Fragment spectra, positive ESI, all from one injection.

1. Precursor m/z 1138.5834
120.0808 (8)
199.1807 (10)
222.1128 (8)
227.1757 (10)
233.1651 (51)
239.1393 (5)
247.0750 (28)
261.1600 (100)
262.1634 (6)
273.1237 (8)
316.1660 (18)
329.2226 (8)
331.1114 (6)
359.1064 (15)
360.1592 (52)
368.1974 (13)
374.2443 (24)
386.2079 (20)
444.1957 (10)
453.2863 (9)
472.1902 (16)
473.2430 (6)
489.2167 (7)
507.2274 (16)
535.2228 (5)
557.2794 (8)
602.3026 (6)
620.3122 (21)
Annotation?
Tentatively Geldanamycin, COc1c(O)cc2c(O)c1C=C(C)CC(OC)C(O)C(C)C=C(C)C(OC(N)=O)C(OC)C=CC=C(C)C(=O)N2 or a related isomer (C29H40N2O9, [2M+NH4]+). Another ion of the same compound would help confirm this. Confidence 0.70. Retention 269 s.
Peak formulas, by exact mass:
199.1807 C11H23N2O+
222.1128 C12H16NO3+
227.1757 C12H23N2O2+
233.1651 C14H21N2O+
239.1393 C12H19N2O3+
247.0750 C17H11O2+
261.1600 C15H21N2O2+
273.1237 C15H17N2O3+
316.1660 C17H22N3O3+
329.2226 C20H29N2O2+
360.1592 C23H22NO3+
368.1974 C21H26N3O3+
374.2443 C21H32N3O3+
386.2079 C21H28N3O4+

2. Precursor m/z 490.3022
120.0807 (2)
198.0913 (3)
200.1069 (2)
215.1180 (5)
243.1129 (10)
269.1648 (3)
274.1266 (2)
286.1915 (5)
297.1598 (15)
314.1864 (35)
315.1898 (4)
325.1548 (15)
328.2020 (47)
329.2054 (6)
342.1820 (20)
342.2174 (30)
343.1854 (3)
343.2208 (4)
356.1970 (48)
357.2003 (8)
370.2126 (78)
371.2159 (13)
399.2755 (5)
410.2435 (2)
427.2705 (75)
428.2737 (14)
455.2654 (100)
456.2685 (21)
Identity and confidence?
Ion C25H40N5O5+, likely [M+NH4]+ of C25H36N4O5; structure open. Confidence 0.84. Retention 270 s.
Peak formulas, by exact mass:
215.1180 C13H15N2O+
243.1129 C14H15N2O2+
286.1915 C17H24N3O+
297.1598 C18H21N2O2+
314.1864 C18H24N3O2+
328.2020 C19H26N3O2+
342.1820 C19H24N3O3+
342.2174 C20H28N3O2+
356.1970 C20H26N3O3+
370.2126 C21H28N3O3+
399.2755 C23H35N4O2+
427.2705 C24H35N4O3+
455.2654 C25H35N4O4+

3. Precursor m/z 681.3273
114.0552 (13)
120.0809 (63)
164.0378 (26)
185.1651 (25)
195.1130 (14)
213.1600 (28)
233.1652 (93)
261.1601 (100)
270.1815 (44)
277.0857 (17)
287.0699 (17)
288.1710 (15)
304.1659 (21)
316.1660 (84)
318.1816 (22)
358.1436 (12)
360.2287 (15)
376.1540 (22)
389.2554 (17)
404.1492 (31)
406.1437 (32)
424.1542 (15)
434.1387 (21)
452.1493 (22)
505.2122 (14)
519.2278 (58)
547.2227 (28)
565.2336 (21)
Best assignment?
Tentative composition C39H45N4O7+. Confidence 0.56. Retention 273 s.
Peak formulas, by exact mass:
114.0552 C5H8NO2+
185.1651 C10H21N2O+
195.1130 C10H15N2O2+
213.1600 C11H21N2O2+
233.1652 C14H21N2O+
261.1601 C15H21N2O2+
270.1815 C13H24N3O3+
277.0857 C18H13O3+
287.0699 C19H11O3+
288.1710 C16H22N3O2+
304.1659 C16H22N3O3+
316.1660 C17H22N3O3+
318.1816 C17H24N3O3+
358.1436 C23H20NO3+
360.2287 C20H30N3O3+
376.1540 C23H22NO4+
404.1492 C24H22NO5+
406.1437 C27H20NO3+
424.1542 C27H22NO4+
434.1387 C28H20NO4+
452.1493 C28H22NO5+
505.2122 C32H29N2O4+
519.2278 C33H31N2O4+
547.2227 C34H31N2O5+
565.2336 C34H33N2O6+

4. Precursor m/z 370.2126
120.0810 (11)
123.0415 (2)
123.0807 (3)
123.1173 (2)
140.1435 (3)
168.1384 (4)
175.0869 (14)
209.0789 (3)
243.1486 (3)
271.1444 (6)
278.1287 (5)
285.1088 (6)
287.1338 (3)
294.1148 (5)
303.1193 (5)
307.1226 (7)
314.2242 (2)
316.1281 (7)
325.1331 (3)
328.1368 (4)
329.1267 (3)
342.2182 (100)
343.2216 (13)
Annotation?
Tentative composition C21H28N3O3+. Confidence 0.81. Retention 274 s.
Peak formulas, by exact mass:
175.0869 C10H11N2O+
271.1444 C16H19N2O2+
342.2182 C20H28N3O2+

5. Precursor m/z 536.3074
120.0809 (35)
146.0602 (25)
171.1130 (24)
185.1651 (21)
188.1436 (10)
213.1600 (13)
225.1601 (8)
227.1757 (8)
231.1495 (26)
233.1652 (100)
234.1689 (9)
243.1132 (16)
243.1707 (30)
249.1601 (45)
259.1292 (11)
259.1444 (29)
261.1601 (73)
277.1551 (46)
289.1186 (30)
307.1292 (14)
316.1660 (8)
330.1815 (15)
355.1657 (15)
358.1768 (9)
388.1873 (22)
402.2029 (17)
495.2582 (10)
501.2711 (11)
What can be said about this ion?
Ion C26H42N5O7+, likely [M+NH4]+ of C26H38N4O7; structure open. Confidence 0.90. Retention 274 s.
Peak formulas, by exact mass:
146.0602 C9H8NO+
171.1130 C8H15N2O2+
185.1651 C10H21N2O+
188.1436 C13H18N+
213.1600 C11H21N2O2+
225.1601 C12H21N2O2+
227.1757 C12H23N2O2+
231.1495 C14H19N2O+
233.1652 C14H21N2O+
243.1132 C14H15N2O2+
243.1707 C12H23N2O3+
249.1601 C14H21N2O2+
259.1292 C11H19N2O5+
259.1444 C15H19N2O2+
261.1601 C15H21N2O2+
277.1551 C15H21N2O3+
289.1186 C15H17N2O4+
307.1292 C15H19N2O5+
316.1660 C17H22N3O3+
330.1815 C18H24N3O3+
358.1768 C19H24N3O4+
388.1873 C20H26N3O5+
402.2029 C21H28N3O5+
501.2711 C26H37N4O6+

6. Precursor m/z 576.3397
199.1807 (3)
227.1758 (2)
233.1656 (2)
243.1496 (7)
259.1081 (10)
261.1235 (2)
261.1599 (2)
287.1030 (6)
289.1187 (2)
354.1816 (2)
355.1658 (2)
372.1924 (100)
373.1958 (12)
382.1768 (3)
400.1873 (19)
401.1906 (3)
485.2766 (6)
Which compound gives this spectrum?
Not annotated. Retention 277 s.

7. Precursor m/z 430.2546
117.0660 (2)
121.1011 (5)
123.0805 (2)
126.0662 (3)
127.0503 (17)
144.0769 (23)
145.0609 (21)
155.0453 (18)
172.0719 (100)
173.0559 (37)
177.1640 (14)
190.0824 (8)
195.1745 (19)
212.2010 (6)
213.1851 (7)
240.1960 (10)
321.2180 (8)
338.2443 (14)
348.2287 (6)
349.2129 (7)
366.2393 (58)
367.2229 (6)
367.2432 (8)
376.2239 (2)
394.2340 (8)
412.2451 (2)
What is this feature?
Tentative composition C20H36N3O7+. Confidence 0.81. Retention 278 s.
Peak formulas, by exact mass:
121.1011 C9H13+
127.0503 C5H7N2O2+
144.0769 C5H10N3O2+
145.0609 C5H9N2O3+
155.0453 C6H7N2O3+
172.0719 C6H10N3O3+
173.0559 C6H9N2O4+
177.1640 C13H21+
190.0824 C6H12N3O4+
195.1745 C13H23O+
212.2010 C13H26NO+
213.1851 C13H25O2+
240.1960 C14H26NO2+
321.2180 C18H29N2O3+
338.2443 C18H32N3O3+
348.2287 C19H30N3O3+
349.2129 C19H29N2O4+
366.2393 C19H32N3O4+
367.2229 C19H31N2O5+
394.2340 C20H32N3O5+

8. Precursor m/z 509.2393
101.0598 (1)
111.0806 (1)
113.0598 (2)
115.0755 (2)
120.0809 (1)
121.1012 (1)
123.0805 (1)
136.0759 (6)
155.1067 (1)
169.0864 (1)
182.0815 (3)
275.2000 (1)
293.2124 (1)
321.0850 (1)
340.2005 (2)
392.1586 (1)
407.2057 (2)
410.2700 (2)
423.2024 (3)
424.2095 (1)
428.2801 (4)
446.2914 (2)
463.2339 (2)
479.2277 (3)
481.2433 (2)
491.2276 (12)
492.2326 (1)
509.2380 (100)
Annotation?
Ion C25H34N4NaO6+, likely [M+Na]+ of C25H34N4O6; structure open. Another ion of the same compound would help confirm this. Confidence 0.70. Retention 279 s.
Peak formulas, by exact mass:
101.0598 C5H9O2+
111.0806 C7H11O+
113.0598 C6H9O2+
115.0755 C6H11O2+
121.1012 C9H13+
123.0805 C8H11O+
136.0759 C8H10NO+
155.1067 C9H15O2+
169.0864 C9H13O3+
182.0815 C9H12NO3+
275.2000 C18H27O2+
293.2124 C18H29O3+
321.0850 C16H14N2NaO4+
463.2339 C24H32N4NaO4+
479.2277 C24H32N4NaO5+
481.2433 C24H34N4NaO5+
491.2276 C25H32N4NaO5+
509.2380 C25H34N4NaO6+ precursor

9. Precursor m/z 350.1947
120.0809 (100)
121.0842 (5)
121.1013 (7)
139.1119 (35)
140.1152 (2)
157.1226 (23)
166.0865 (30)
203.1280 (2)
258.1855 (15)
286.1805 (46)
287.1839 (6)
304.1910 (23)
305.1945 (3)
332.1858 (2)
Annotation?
Candidate ion formulas, none certain: C19H28NO5+ (score 0.88, explains 89%). The first would be C19H27NO5 as [M+H]+. If C19H28NO5+: peaks explained: 304.1910 C18H26NO3+, 286.1805 C18H24NO2+, 258.1855 C17H24NO+, 166.0865 C9H12NO2+, 157.1226 C9H17O2+, 139.1119 C9H15O+, 121.1013 C9H13+. Retention 280 s.

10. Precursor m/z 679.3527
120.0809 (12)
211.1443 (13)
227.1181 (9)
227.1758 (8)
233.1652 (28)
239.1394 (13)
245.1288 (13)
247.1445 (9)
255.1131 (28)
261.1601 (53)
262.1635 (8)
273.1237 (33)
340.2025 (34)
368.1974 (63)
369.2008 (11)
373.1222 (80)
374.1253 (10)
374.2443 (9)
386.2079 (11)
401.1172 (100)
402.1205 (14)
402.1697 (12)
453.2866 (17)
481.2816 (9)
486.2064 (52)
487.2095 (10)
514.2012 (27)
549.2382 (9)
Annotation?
Tentative composition C32H51N6O8S+. Confidence 0.64. Retention 284 s.
Peak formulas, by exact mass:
211.1443 C11H19N2O2+
227.1758 C12H23N2O2+
233.1652 C14H21N2O+
239.1394 C12H19N2O3+
245.1288 C14H17N2O2+
247.1445 C14H19N2O2+
261.1601 C15H21N2O2+
374.2443 C21H32N3O3+
401.1172 C20H21N2O5S+
402.1697 C17H28N3O6S+
486.2064 C25H32N3O5S+
514.2012 C28H34O7S+•
549.2382 C26H37N4O7S+

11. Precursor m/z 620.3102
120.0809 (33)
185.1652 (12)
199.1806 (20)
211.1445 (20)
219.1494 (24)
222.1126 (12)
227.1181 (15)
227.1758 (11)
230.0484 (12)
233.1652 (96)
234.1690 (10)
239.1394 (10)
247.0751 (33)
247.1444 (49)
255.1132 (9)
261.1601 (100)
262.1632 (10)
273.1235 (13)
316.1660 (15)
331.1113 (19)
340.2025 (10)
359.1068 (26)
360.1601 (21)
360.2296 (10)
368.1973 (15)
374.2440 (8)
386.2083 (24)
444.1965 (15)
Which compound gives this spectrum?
Ion C30H46N5O7S+, likely [M+H]+ of C30H45N5O7S; structure open. Confidence 0.87. Retention 287 s.
Peak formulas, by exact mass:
185.1652 C10H21N2O+
199.1806 C11H23N2O+
211.1445 C11H19N2O2+
219.1494 C13H19N2O+
222.1126 C12H16NO3+
227.1758 C12H23N2O2+
233.1652 C14H21N2O+
239.1394 C12H19N2O3+
247.1444 C14H19N2O2+
261.1601 C15H21N2O2+
359.1068 C18H19N2O4S+
374.2440 C21H32N3O3+
444.1965 C23H30N3O4S+

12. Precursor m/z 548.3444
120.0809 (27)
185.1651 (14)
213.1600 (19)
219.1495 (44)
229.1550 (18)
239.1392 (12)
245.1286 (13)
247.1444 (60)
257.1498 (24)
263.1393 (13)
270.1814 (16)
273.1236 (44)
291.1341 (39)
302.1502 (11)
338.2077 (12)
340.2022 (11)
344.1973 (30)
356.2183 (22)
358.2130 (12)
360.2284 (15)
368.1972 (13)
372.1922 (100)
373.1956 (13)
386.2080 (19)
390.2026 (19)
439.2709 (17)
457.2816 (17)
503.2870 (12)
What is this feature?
Ion C28H46N5O6+, likely [M+H]+ of C28H45N5O6; structure open. Confidence 0.72. Retention 289 s.
Peak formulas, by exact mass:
185.1651 C10H21N2O+
213.1600 C11H21N2O2+
219.1495 C13H19N2O+
229.1550 C11H21N2O3+
239.1392 C12H19N2O3+
245.1286 C14H17N2O2+
247.1444 C14H19N2O2+
257.1498 C12H21N2O4+
263.1393 C14H19N2O3+
270.1814 C13H24N3O3+
273.1236 C15H17N2O3+
291.1341 C15H19N2O4+
302.1502 C16H20N3O3+
338.2077 C17H28N3O4+
340.2022 C20H26N3O2+
344.1973 C19H26N3O3+
356.2183 C17H30N3O5+
358.2130 C20H28N3O3+
360.2284 C20H30N3O3+
368.1972 C23H28O4+•
372.1922 C20H26N3O4+
386.2080 C21H28N3O4+
390.2026 C20H28N3O5+
439.2709 C25H35N4O3+
457.2816 C25H37N4O4+
503.2870 C26H39N4O6+

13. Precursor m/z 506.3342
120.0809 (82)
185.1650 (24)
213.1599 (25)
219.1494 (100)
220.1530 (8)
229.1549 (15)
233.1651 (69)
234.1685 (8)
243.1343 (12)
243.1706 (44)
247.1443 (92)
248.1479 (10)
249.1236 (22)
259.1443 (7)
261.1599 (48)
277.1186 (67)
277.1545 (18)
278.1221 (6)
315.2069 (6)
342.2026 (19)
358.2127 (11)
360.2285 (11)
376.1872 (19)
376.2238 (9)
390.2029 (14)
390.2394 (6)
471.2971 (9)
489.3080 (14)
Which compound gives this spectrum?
Tentative composition C26H44N5O5+. Confidence 0.84. Retention 291 s.
Peak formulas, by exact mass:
185.1650 C10H21N2O+
213.1599 C11H21N2O2+
219.1494 C13H19N2O+
229.1549 C11H21N2O3+
233.1651 C14H21N2O+
243.1343 C11H19N2O4+
243.1706 C12H23N2O3+
247.1443 C14H19N2O2+
249.1236 C13H17N2O3+
259.1443 C15H19N2O2+
261.1599 C15H21N2O2+
277.1186 C14H17N2O4+
277.1545 C15H21N2O3+
315.2069 C19H27N2O2+
342.2026 C16H28N3O5+
358.2127 C20H28N3O3+
360.2285 C20H30N3O3+
376.1872 C19H26N3O5+
376.2238 C20H30N3O4+
390.2029 C20H28N3O5+
390.2394 C21H32N3O4+
471.2971 C26H39N4O4+
489.3080 C26H41N4O5+

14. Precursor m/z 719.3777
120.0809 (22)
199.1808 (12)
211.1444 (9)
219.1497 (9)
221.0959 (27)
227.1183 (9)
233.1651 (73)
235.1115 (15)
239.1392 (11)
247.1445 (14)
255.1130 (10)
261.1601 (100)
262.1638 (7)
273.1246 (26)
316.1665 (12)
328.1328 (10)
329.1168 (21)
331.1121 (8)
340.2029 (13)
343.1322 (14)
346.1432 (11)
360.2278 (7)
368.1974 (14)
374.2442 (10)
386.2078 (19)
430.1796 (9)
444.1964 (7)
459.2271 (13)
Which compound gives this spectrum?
No annotation. Retention 292 s.

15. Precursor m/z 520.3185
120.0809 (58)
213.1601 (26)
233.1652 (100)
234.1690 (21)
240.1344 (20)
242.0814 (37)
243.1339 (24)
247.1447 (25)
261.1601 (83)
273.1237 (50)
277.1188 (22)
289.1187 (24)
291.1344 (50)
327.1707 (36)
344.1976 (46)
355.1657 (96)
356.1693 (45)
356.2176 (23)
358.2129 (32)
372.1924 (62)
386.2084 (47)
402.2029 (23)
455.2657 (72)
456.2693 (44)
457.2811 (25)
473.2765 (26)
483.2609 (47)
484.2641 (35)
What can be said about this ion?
No annotation. Retention 299 s.

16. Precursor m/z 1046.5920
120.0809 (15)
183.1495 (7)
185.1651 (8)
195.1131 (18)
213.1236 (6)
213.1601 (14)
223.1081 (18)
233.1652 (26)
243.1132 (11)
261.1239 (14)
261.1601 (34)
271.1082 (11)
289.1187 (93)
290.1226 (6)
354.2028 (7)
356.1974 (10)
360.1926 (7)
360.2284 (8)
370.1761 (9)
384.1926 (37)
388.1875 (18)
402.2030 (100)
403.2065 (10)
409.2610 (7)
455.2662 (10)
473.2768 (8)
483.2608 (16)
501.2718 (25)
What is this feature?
Ion C54H80N9O12+, likely [2M+NH4]+ of C27H38N4O6; structure open. Another ion of the same compound would help confirm this. Confidence 0.74. Retention 307 s.
Peak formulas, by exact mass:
183.1495 C10H19N2O+
185.1651 C10H21N2O+
195.1131 C10H15N2O2+
213.1236 C10H17N2O3+
213.1601 C11H21N2O2+
223.1081 C11H15N2O3+
233.1652 C14H21N2O+
243.1132 C14H15N2O2+
261.1239 C14H17N2O3+
261.1601 C15H21N2O2+
271.1082 C15H15N2O3+
356.1974 C20H26N3O3+
360.2284 C20H30N3O3+
409.2610 C24H33N4O2+

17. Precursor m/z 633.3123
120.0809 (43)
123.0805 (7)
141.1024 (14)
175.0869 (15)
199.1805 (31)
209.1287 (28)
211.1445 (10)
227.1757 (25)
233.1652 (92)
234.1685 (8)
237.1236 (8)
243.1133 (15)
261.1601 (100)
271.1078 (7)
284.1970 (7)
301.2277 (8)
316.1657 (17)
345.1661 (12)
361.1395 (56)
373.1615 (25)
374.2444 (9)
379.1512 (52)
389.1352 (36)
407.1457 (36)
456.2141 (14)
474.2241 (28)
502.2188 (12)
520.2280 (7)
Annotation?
Low-mass fragments fit 141.1024 C7H13N2O+, 123.0805 C8H11O+. Retention 311 s.

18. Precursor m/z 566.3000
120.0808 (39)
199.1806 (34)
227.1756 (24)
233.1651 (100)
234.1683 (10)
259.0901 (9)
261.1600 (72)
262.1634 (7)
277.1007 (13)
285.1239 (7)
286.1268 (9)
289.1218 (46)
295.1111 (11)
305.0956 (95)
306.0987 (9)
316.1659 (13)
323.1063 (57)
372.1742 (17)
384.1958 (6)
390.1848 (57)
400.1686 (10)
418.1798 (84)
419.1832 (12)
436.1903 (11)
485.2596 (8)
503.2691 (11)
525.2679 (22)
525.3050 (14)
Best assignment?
Tentative composition C27H44N5O6S+. Confidence 0.57. Retention 314 s.
Candidates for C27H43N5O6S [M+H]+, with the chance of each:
CSCCC(NC=O)C(=O)NC(CC(C)C)C(=O)NC(Cc1ccccc1)C(=O)NC(CCCCN)C(=O)O: 19%
CCC(C)C(NC(=O)C(CC(C)C)NC(=O)C(N)Cc1ccccc1)C(=O)NC(C)C(=O)NC(CS)C(=O)O (in silico): 4%
not listed: 77%
Peak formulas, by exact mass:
199.1806 C11H23N2O+
227.1756 C12H23N2O2+
233.1651 C14H21N2O+
259.0901 C14H15N2OS+
261.1600 C15H21N2O2+
286.1268 C17H20NOS+
323.1063 C15H19N2O4S+
372.1742 C20H26N3O2S+
390.1848 C20H28N3O3S+
418.1798 C21H28N3O4S+
436.1903 C21H30N3O5S+
485.2596 C26H37N4O3S+
503.2691 C26H39N4O4S+

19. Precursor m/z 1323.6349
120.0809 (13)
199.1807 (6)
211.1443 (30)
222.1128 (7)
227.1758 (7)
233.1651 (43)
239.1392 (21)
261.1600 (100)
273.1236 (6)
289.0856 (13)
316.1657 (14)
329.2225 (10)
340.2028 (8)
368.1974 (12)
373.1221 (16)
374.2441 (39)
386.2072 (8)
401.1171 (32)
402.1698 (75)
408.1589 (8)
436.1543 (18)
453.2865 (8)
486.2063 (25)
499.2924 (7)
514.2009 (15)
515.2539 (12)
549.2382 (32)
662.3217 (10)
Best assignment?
Ion C64H95N10O16S2+, likely [2M+H]+ of C32H47N5O8S; structure open. Another ion of the same compound would help confirm this. Confidence 0.72. Retention 317 s.
Peak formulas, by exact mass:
199.1807 C11H23N2O+
227.1758 C12H23N2O2+
233.1651 C14H21N2O+

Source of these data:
Organism or sample type: Streptomyces sp.
Mass spectrometer: Q Exactive
Preparation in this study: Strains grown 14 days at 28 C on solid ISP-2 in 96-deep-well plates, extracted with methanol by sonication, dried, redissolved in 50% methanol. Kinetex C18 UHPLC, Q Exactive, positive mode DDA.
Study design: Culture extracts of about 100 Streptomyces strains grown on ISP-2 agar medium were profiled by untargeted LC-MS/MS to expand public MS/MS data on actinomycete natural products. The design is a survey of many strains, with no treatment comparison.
This injection: extract: methanol; method: C18 reversed phase, positive mode DDA, Q Exactive; material: culture extract; medium: ISP-2 agar; time: 14 days
Data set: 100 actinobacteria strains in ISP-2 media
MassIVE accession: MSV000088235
